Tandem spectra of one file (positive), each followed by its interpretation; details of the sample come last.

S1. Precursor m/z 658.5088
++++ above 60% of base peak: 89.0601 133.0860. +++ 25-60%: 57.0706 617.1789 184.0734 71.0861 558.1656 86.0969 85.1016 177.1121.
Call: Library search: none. No confident formula. Fragments with one fitting formula: 89.0601 C4H9O2+, 86.0969 C5H12N+, 85.1016 C6H13+, 71.0861 C5H11+, 57.0706 C4H9+. Often a marker: 89.0601 (polyethylene glycol unit); isomers are possible. Retention 3.1 min.

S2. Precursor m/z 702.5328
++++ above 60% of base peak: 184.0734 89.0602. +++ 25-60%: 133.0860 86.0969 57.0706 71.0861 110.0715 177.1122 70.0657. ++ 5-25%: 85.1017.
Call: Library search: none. No confident formula. Fragments with one fitting formula: 110.0715 C5H8N3+, 89.0602 C4H9O2+, 86.0969 C5H12N+, 85.1017 C6H13+, 71.0861 C5H11+, 70.0657 C4H8N+, 57.0706 C4H9+. Often a marker: 110.0715 (histidine immonium), 89.0602 (polyethylene glycol unit), 70.0657 (proline immonium); isomers are possible. Retention 3.1 min.

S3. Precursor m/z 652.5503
++++ above 60% of base peak: 91.0547 [C7H7+] 67.0548 [C5H7+] 81.0704 [C6H9+] 57.0706 [C4H9+] 79.0548 [C6H7+] 95.0859 [C7H11+]. +++ 25-60%: 71.0862 [C5H11+] 93.0704 [C7H9+] 105.0701 [C8H9+] 131.0857 [C10H11+].
Call: Tentative composition C39H74NO6+. Retention 3.8 min.

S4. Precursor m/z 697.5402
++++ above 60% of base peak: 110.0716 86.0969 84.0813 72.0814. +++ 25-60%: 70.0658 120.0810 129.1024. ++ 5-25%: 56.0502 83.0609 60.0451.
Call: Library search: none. No confident formula. Fragments with one fitting formula: 120.0810 C8H10N+, 110.0716 C5H8N3+, 86.0969 C5H12N+, 84.0813 C5H10N+, 83.0609 C4H7N2+, 72.0814 C4H10N+, 70.0658 C4H8N+, 60.0451 C2H6NO+, 56.0502 C3H6N+. Often a marker: 120.0810 (phenylalanine immonium), 110.0716 (histidine immonium), 86.0969 (leucine or isoleucine immonium); isomers are possible. Retention 5.7 min.

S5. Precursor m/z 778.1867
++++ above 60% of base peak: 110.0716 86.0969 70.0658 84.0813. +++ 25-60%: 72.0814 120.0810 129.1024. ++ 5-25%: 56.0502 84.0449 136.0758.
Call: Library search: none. No confident formula. Fragments with one fitting formula: 120.0810 C8H10N+, 110.0716 C5H8N3+, 86.0969 C5H12N+, 84.0813 C5H10N+, 84.0449 C4H6NO+, 72.0814 C4H10N+, 70.0658 C4H8N+, 56.0502 C3H6N+. Often a marker: 120.0810 (phenylalanine immonium), 110.0716 (histidine immonium), 84.0813 (lysine or pipecolate immonium); isomers are possible. Retention 5.8 min.

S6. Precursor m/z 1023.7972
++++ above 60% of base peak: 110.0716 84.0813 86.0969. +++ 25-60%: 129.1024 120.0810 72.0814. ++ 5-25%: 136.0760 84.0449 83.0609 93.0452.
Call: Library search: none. No confident formula. Fragments with one fitting formula: 120.0810 C8H10N+, 110.0716 C5H8N3+, 93.0452 C5H5N2+, 86.0969 C5H12N+, 84.0813 C5H10N+, 84.0449 C4H6NO+, 83.0609 C4H7N2+, 72.0814 C4H10N+. Often a marker: 120.0810 (phenylalanine immonium), 110.0716 (histidine immonium), 84.0813 (lysine or pipecolate immonium); isomers are possible. Retention 5.8 min.

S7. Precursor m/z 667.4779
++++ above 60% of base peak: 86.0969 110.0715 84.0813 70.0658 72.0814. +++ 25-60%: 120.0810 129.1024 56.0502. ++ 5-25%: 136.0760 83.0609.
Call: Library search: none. No confident formula. Fragments with one fitting formula: 120.0810 C8H10N+, 110.0715 C5H8N3+, 86.0969 C5H12N+, 84.0813 C5H10N+, 83.0609 C4H7N2+, 72.0814 C4H10N+, 70.0658 C4H8N+, 56.0502 C3H6N+. Often a marker: 120.0810 (phenylalanine immonium), 110.0715 (histidine immonium), 84.0813 (lysine or pipecolate immonium); isomers are possible. Retention 5.8 min.

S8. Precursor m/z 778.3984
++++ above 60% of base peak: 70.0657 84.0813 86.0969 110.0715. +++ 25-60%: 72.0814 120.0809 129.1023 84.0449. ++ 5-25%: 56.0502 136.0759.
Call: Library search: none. No confident formula. Fragments with one fitting formula: 120.0809 C8H10N+, 110.0715 C5H8N3+, 86.0969 C5H12N+, 84.0813 C5H10N+, 84.0449 C4H6NO+, 72.0814 C4H10N+, 70.0657 C4H8N+, 56.0502 C3H6N+. Often a marker: 120.0809 (phenylalanine immonium), 110.0715 (histidine immonium), 84.0813 (lysine or pipecolate immonium); isomers are possible. Retention 5.8 min.

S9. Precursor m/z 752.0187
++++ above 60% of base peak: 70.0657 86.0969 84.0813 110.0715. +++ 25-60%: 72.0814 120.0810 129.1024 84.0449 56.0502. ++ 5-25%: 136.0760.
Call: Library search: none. No confident formula. Fragments with one fitting formula: 120.0810 C8H10N+, 110.0715 C5H8N3+, 86.0969 C5H12N+, 84.0813 C5H10N+, 84.0449 C4H6NO+, 72.0814 C4H10N+, 70.0657 C4H8N+, 56.0502 C3H6N+. Often a marker: 120.0810 (phenylalanine immonium), 110.0715 (histidine immonium), 84.0813 (lysine or pipecolate immonium); isomers are possible. Retention 5.8 min.

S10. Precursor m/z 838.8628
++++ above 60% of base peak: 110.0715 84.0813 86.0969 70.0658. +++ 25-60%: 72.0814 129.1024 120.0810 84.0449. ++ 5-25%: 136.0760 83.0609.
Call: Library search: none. No confident formula. Fragments with one fitting formula: 120.0810 C8H10N+, 110.0715 C5H8N3+, 86.0969 C5H12N+, 84.0813 C5H10N+, 84.0449 C4H6NO+, 83.0609 C4H7N2+, 72.0814 C4H10N+, 70.0658 C4H8N+. Often a marker: 120.0810 (phenylalanine immonium), 110.0715 (histidine immonium), 84.0813 (lysine or pipecolate immonium); isomers are possible. Retention 5.9 min.

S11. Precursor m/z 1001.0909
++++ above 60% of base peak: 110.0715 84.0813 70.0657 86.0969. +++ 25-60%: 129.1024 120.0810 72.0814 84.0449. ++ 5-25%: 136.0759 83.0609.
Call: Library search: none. No confident formula. Fragments with one fitting formula: 120.0810 C8H10N+, 110.0715 C5H8N3+, 86.0969 C5H12N+, 84.0813 C5H10N+, 84.0449 C4H6NO+, 83.0609 C4H7N2+, 72.0814 C4H10N+, 70.0657 C4H8N+. Often a marker: 120.0810 (phenylalanine immonium), 110.0715 (histidine immonium), 84.0813 (lysine or pipecolate immonium); isomers are possible. Retention 5.9 min.

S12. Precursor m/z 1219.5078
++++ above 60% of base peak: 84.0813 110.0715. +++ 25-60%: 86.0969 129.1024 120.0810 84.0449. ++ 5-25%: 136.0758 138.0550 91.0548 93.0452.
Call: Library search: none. No confident formula. Fragments with one fitting formula: 120.0810 C8H10N+, 110.0715 C5H8N3+, 93.0452 C5H5N2+, 91.0548 C7H7+, 86.0969 C5H12N+, 84.0813 C5H10N+, 84.0449 C4H6NO+. Often a marker: 120.0810 (phenylalanine immonium), 110.0715 (histidine immonium), 84.0813 (lysine or pipecolate immonium); isomers are possible. Retention 5.9 min.

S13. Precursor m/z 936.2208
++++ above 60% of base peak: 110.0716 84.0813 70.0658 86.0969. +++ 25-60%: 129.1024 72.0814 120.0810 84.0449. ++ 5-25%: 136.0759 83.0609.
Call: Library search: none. No confident formula. Fragments with one fitting formula: 120.0810 C8H10N+, 110.0716 C5H8N3+, 86.0969 C5H12N+, 84.0813 C5H10N+, 84.0449 C4H6NO+, 83.0609 C4H7N2+, 72.0814 C4H10N+, 70.0658 C4H8N+. Often a marker: 120.0810 (phenylalanine immonium), 110.0716 (histidine immonium), 86.0969 (leucine or isoleucine immonium); isomers are possible. Retention 5.9 min.

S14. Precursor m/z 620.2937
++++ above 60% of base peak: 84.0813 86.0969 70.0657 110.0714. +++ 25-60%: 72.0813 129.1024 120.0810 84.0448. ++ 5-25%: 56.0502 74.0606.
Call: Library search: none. No confident formula. Fragments with one fitting formula: 120.0810 C8H10N+, 110.0714 C5H8N3+, 86.0969 C5H12N+, 84.0813 C5H10N+, 84.0448 C4H6NO+, 74.0606 C3H8NO+, 72.0813 C4H10N+, 70.0657 C4H8N+, 56.0502 C3H6N+. Often a marker: 120.0810 (phenylalanine immonium), 110.0714 (histidine immonium), 84.0813 (lysine or pipecolate immonium); isomers are possible. Retention 5.9 min.

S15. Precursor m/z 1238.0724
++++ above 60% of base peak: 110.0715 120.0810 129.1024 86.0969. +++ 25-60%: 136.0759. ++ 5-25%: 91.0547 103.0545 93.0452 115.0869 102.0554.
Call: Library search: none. No confident formula. Fragments with one fitting formula: 120.0810 C8H10N+, 115.0869 C5H11N2O+, 110.0715 C5H8N3+, 103.0545 C8H7+, 102.0554 C4H8NO2+, 93.0452 C5H5N2+, 91.0547 C7H7+, 86.0969 C5H12N+. Often a marker: 120.0810 (phenylalanine immonium), 110.0715 (histidine immonium), 91.0547 (benzyl or tropylium); isomers are possible. Retention 5.9 min.

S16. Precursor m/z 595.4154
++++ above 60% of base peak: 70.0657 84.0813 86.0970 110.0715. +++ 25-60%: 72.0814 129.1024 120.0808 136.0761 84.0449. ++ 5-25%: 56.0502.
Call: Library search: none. No confident formula. Fragments with one fitting formula: 136.0761 C8H10NO+, 120.0808 C8H10N+, 110.0715 C5H8N3+, 86.0970 C5H12N+, 84.0813 C5H10N+, 84.0449 C4H6NO+, 72.0814 C4H10N+, 70.0657 C4H8N+, 56.0502 C3H6N+. Often a marker: 136.0761 (tyrosine immonium), 120.0808 (phenylalanine immonium), 110.0715 (histidine immonium); isomers are possible. Retention 5.9 min.

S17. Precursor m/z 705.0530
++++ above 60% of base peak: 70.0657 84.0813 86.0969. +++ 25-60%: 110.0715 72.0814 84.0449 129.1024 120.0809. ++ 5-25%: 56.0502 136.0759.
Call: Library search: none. No confident formula. Fragments with one fitting formula: 120.0809 C8H10N+, 110.0715 C5H8N3+, 86.0969 C5H12N+, 84.0813 C5H10N+, 84.0449 C4H6NO+, 72.0814 C4H10N+, 70.0657 C4H8N+, 56.0502 C3H6N+. Often a marker: 120.0809 (phenylalanine immonium), 110.0715 (histidine immonium), 84.0813 (lysine or pipecolate immonium); isomers are possible. Retention 6.0 min.

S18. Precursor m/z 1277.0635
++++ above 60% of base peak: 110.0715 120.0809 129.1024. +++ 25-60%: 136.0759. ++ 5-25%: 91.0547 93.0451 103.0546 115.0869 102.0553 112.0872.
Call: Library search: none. No confident formula. Fragments with one fitting formula: 120.0809 C8H10N+, 115.0869 C5H11N2O+, 112.0872 C5H10N3+, 110.0715 C5H8N3+, 103.0546 C8H7+, 102.0553 C4H8NO2+, 93.0451 C5H5N2+, 91.0547 C7H7+. Often a marker: 120.0809 (phenylalanine immonium), 110.0715 (histidine immonium), 91.0547 (benzyl or tropylium); isomers are possible. Retention 6.0 min.

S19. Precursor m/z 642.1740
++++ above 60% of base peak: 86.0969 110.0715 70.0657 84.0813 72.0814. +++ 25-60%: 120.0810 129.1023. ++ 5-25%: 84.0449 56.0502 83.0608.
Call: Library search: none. No confident formula. Fragments with one fitting formula: 120.0810 C8H10N+, 110.0715 C5H8N3+, 86.0969 C5H12N+, 84.0813 C5H10N+, 84.0449 C4H6NO+, 83.0608 C4H7N2+, 72.0814 C4H10N+, 70.0657 C4H8N+, 56.0502 C3H6N+. Often a marker: 120.0810 (phenylalanine immonium), 110.0715 (histidine immonium), 86.0969 (leucine or isoleucine immonium); isomers are possible. Retention 6.0 min.

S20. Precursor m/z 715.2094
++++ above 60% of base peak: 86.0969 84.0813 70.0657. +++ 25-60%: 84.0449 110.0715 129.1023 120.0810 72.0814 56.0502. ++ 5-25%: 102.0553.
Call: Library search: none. No confident formula. Fragments with one fitting formula: 120.0810 C8H10N+, 110.0715 C5H8N3+, 102.0553 C4H8NO2+, 86.0969 C5H12N+, 84.0813 C5H10N+, 84.0449 C4H6NO+, 72.0814 C4H10N+, 70.0657 C4H8N+, 56.0502 C3H6N+. Often a marker: 120.0810 (phenylalanine immonium), 110.0715 (histidine immonium), 86.0969 (leucine or isoleucine immonium); isomers are possible. Retention 6.0 min.

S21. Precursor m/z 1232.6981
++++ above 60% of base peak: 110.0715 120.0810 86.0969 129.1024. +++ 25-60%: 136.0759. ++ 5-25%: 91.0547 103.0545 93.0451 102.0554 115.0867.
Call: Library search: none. No confident formula. Fragments with one fitting formula: 120.0810 C8H10N+, 115.0867 C5H11N2O+, 110.0715 C5H8N3+, 103.0545 C8H7+, 102.0554 C4H8NO2+, 93.0451 C5H5N2+, 91.0547 C7H7+, 86.0969 C5H12N+. Often a marker: 120.0810 (phenylalanine immonium), 110.0715 (histidine immonium), 91.0547 (benzyl or tropylium); isomers are possible. Retention 6.0 min.

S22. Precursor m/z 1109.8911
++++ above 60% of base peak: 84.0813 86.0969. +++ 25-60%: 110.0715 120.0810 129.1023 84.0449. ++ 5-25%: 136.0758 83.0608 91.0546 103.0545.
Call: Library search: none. No confident formula. Fragments with one fitting formula: 120.0810 C8H10N+, 110.0715 C5H8N3+, 103.0545 C8H7+, 91.0546 C7H7+, 86.0969 C5H12N+, 84.0813 C5H10N+, 84.0449 C4H6NO+, 83.0608 C4H7N2+. Often a marker: 120.0810 (phenylalanine immonium), 110.0715 (histidine immonium), 86.0969 (leucine or isoleucine immonium); isomers are possible. Retention 6.0 min.

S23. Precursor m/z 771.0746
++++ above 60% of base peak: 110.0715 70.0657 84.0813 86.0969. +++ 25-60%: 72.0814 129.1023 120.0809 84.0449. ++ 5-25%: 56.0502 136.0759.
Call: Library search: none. No confident formula. Fragments with one fitting formula: 120.0809 C8H10N+, 110.0715 C5H8N3+, 86.0969 C5H12N+, 84.0813 C5H10N+, 84.0449 C4H6NO+, 72.0814 C4H10N+, 70.0657 C4H8N+, 56.0502 C3H6N+. Often a marker: 120.0809 (phenylalanine immonium), 110.0715 (histidine immonium), 86.0969 (leucine or isoleucine immonium); isomers are possible. Retention 6.0 min.

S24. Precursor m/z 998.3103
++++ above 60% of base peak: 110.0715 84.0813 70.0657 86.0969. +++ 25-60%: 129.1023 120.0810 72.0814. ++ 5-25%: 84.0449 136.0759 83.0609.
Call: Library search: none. No confident formula. Fragments with one fitting formula: 120.0810 C8H10N+, 110.0715 C5H8N3+, 86.0969 C5H12N+, 84.0813 C5H10N+, 84.0449 C4H6NO+, 83.0609 C4H7N2+, 72.0814 C4H10N+, 70.0657 C4H8N+. Often a marker: 120.0810 (phenylalanine immonium), 110.0715 (histidine immonium), 86.0969 (leucine or isoleucine immonium); isomers are possible. Retention 6.0 min.

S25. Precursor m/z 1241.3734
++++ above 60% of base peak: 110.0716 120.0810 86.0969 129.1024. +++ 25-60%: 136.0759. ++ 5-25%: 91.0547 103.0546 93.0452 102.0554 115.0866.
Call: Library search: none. No confident formula. Fragments with one fitting formula: 120.0810 C8H10N+, 115.0866 C5H11N2O+, 110.0716 C5H8N3+, 103.0546 C8H7+, 102.0554 C4H8NO2+, 93.0452 C5H5N2+, 91.0547 C7H7+, 86.0969 C5H12N+. Often a marker: 120.0810 (phenylalanine immonium), 110.0716 (histidine immonium), 91.0547 (benzyl or tropylium); isomers are possible. Retention 6.0 min.

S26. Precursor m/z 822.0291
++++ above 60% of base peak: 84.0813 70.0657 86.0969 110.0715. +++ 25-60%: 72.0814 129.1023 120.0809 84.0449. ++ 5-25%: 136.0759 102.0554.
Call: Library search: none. No confident formula. Fragments with one fitting formula: 120.0809 C8H10N+, 110.0715 C5H8N3+, 102.0554 C4H8NO2+, 86.0969 C5H12N+, 84.0813 C5H10N+, 84.0449 C4H6NO+, 72.0814 C4H10N+, 70.0657 C4H8N+. Often a marker: 120.0809 (phenylalanine immonium), 110.0715 (histidine immonium), 86.0969 (leucine or isoleucine immonium); isomers are possible. Retention 6.0 min.

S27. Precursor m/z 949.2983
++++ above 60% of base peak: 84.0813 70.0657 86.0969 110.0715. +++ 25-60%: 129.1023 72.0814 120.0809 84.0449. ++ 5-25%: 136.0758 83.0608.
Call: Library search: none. No confident formula. Fragments with one fitting formula: 120.0809 C8H10N+, 110.0715 C5H8N3+, 86.0969 C5H12N+, 84.0813 C5H10N+, 84.0449 C4H6NO+, 83.0608 C4H7N2+, 72.0814 C4H10N+, 70.0657 C4H8N+. Often a marker: 120.0809 (phenylalanine immonium), 110.0715 (histidine immonium), 86.0969 (leucine or isoleucine immonium); isomers are possible. Retention 6.1 min.

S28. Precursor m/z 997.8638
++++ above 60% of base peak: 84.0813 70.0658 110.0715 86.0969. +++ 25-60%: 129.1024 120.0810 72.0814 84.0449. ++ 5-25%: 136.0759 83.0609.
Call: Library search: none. No confident formula. Fragments with one fitting formula: 120.0810 C8H10N+, 110.0715 C5H8N3+, 86.0969 C5H12N+, 84.0813 C5H10N+, 84.0449 C4H6NO+, 83.0609 C4H7N2+, 72.0814 C4H10N+, 70.0658 C4H8N+. Often a marker: 120.0810 (phenylalanine immonium), 110.0715 (histidine immonium), 86.0969 (leucine or isoleucine immonium); isomers are possible. Retention 6.1 min.

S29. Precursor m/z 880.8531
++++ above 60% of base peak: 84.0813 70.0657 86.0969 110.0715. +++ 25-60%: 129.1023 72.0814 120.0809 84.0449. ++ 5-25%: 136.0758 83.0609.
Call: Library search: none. No confident formula. Fragments with one fitting formula: 120.0809 C8H10N+, 110.0715 C5H8N3+, 86.0969 C5H12N+, 84.0813 C5H10N+, 84.0449 C4H6NO+, 83.0609 C4H7N2+, 72.0814 C4H10N+, 70.0657 C4H8N+. Often a marker: 120.0809 (phenylalanine immonium), 110.0715 (histidine immonium), 86.0969 (leucine or isoleucine immonium); isomers are possible. Retention 6.1 min.

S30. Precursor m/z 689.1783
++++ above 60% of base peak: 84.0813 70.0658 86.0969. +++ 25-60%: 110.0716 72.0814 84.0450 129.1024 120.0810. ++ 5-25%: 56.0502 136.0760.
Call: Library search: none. No confident formula. Fragments with one fitting formula: 120.0810 C8H10N+, 110.0716 C5H8N3+, 86.0969 C5H12N+, 84.0813 C5H10N+, 84.0450 C4H6NO+, 72.0814 C4H10N+, 70.0658 C4H8N+, 56.0502 C3H6N+. Often a marker: 120.0810 (phenylalanine immonium), 110.0716 (histidine immonium), 86.0969 (leucine or isoleucine immonium); isomers are possible. Retention 6.1 min.

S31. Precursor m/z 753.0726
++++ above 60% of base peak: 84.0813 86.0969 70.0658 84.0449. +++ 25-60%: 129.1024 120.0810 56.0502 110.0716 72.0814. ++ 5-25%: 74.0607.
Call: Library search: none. No confident formula. Fragments with one fitting formula: 120.0810 C8H10N+, 110.0716 C5H8N3+, 86.0969 C5H12N+, 84.0813 C5H10N+, 84.0449 C4H6NO+, 74.0607 C3H8NO+, 72.0814 C4H10N+, 70.0658 C4H8N+, 56.0502 C3H6N+. Often a marker: 120.0810 (phenylalanine immonium), 110.0716 (histidine immonium), 86.0969 (leucine or isoleucine immonium); isomers are possible. Retention 6.1 min.

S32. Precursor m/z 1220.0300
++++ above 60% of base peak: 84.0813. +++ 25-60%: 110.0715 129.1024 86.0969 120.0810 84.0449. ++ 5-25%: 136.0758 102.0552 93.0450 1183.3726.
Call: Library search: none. No confident formula. Fragments with one fitting formula: 120.0810 C8H10N+, 110.0715 C5H8N3+, 102.0552 C4H8NO2+, 93.0450 C5H5N2+, 86.0969 C5H12N+, 84.0813 C5H10N+, 84.0449 C4H6NO+. Often a marker: 120.0810 (phenylalanine immonium), 110.0715 (histidine immonium), 86.0969 (leucine or isoleucine immonium); isomers are possible. Retention 6.1 min.

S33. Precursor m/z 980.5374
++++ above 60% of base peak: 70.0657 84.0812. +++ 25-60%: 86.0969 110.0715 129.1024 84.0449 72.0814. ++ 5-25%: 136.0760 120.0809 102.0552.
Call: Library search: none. No confident formula. Fragments with one fitting formula: 120.0809 C8H10N+, 110.0715 C5H8N3+, 102.0552 C4H8NO2+, 86.0969 C5H12N+, 84.0812 C5H10N+, 84.0449 C4H6NO+, 72.0814 C4H10N+, 70.0657 C4H8N+. Often a marker: 120.0809 (phenylalanine immonium), 110.0715 (histidine immonium), 86.0969 (leucine or isoleucine immonium); isomers are possible. Retention 6.2 min.

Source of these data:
Source: Golden Syrian hamster
Mass spectrometer: Q Exactive Plus
Material: spleen
Health: infected with Leishmania donovani
Treatment: no antibiotics
Method: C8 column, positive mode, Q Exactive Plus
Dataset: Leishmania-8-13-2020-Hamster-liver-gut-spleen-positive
